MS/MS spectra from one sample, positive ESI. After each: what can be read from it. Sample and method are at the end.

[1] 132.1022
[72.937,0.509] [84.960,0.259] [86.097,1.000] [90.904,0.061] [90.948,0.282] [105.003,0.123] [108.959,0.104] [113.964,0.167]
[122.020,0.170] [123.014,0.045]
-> Tentatively Leucine, CC(C)CC(N)C(=O)O or a related isomer (C6H13NO2, [M+H]+). Much of the strong signal is not assigned to this ion. Observed at 184 s.

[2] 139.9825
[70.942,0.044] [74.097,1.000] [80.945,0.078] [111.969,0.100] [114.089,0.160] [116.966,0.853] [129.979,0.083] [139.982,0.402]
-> Likely inorganic or metal-containing ion. Observed at 190 s.

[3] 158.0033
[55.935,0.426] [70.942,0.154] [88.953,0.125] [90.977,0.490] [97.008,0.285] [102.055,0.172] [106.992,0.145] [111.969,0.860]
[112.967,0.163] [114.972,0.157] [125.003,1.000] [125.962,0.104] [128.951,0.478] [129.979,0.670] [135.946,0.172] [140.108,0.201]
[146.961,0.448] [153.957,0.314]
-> Likely inorganic or metal-containing ion. Observed at 184 s.

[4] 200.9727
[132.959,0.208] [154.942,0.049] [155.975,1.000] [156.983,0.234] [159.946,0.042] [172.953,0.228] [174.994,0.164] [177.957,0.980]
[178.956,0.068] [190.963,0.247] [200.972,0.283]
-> Likely inorganic or metal-containing ion. Observed at 187 s.

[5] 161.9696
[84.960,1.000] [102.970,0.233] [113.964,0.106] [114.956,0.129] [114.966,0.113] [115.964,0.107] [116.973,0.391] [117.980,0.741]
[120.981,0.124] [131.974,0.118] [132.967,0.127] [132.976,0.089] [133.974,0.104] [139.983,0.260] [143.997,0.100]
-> Likely inorganic or metal-containing ion. Observed at 185 s.

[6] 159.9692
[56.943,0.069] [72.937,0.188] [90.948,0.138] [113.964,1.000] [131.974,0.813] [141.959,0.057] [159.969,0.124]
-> Likely inorganic or metal-containing ion. Observed at 179 s.

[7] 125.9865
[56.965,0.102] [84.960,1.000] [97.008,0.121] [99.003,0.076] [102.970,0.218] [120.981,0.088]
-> Likely inorganic or metal-containing ion. Observed at 183 s.

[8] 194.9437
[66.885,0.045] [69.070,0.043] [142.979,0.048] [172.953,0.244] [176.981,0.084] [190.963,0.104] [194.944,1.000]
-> Likely inorganic or metal-containing ion. Observed at 181 s.

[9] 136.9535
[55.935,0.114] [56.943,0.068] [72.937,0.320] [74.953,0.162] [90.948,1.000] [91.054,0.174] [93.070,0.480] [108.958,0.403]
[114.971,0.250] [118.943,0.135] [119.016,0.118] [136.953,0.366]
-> Likely inorganic or metal-containing ion. Observed at 192 s.

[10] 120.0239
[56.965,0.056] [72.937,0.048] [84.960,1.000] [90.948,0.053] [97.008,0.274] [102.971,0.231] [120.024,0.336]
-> Likely inorganic or metal-containing ion. Observed at 188 s.

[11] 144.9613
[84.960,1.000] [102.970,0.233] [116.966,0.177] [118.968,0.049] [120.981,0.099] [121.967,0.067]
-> Likely inorganic or metal-containing ion. Observed at 194 s.

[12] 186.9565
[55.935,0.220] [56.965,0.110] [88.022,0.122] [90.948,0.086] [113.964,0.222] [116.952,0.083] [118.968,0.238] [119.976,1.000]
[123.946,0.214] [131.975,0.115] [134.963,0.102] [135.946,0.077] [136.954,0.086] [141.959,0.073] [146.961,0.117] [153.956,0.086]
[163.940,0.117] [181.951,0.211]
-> Likely inorganic or metal-containing ion. Observed at 193 s.

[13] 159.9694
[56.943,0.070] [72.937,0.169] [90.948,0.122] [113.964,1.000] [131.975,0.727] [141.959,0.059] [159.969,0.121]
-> Likely inorganic or metal-containing ion. Observed at 190 s.

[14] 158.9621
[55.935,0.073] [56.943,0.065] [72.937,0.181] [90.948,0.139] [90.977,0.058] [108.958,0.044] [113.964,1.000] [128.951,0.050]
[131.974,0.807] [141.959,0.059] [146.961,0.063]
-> Likely inorganic or metal-containing ion. Observed at 194 s.

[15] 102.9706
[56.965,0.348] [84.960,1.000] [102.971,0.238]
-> Likely inorganic or metal-containing ion. This scan alone may not settle the call. Observed at 189 s.

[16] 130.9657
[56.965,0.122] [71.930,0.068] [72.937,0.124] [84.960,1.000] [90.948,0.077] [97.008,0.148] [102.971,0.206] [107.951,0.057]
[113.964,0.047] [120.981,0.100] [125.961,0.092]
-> Likely inorganic or metal-containing ion. Observed at 195 s.

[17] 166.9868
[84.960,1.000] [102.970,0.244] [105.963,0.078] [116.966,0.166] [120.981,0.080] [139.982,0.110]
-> Likely inorganic or metal-containing ion. Observed at 190 s.

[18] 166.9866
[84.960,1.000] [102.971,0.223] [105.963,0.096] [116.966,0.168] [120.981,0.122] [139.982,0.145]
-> Likely inorganic or metal-containing ion. Observed at 179 s.

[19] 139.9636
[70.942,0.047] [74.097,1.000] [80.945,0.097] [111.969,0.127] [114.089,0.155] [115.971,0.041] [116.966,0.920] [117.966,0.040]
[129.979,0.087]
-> Likely inorganic or metal-containing ion. Observed at 191 s.

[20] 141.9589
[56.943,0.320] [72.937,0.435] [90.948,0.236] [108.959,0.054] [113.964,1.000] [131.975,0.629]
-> Likely inorganic or metal-containing ion. Observed at 189 s.

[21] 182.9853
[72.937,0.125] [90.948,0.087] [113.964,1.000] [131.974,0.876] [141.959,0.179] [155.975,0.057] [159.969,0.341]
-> Likely inorganic or metal-containing ion. Observed at 194 s.

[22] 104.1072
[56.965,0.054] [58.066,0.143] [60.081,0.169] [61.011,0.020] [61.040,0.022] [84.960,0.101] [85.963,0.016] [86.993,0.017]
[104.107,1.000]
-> Likely Choline, C[N+](C)(C)CCO (C5H14NO, [M]+). Likely class: Organonitrogen compounds. Observed at 193 s.
Peak assignments: 58.066: C3H8N+ dimethyliminium; 60.081: C3H10N+ protonated trimethylamine; 104.107: C5H14NO+ precursor
Possible structures for C5H14NO [M]+ (probability): Choline, C[N+](C)(C)CCO 86%; other 14%

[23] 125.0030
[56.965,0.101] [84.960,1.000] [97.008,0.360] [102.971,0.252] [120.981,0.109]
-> Likely inorganic or metal-containing ion. Observed at 187 s.

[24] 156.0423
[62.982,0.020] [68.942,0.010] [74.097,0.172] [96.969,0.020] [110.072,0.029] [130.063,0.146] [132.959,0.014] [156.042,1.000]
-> Neutral losses: C3H9N to 96.969. Observed at 183 s.

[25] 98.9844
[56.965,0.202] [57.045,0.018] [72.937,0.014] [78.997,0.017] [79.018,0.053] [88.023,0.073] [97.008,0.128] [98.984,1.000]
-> Not annotated. Observed at 180 s.

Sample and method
Sample: run type: pooled QC; method: positive mode, data-dependent MS2, Q Exactive
Dataset: Metabolomics Workbench ST000288 - GNPS - Metabolomic profiling of AML Cell Lines
Accession: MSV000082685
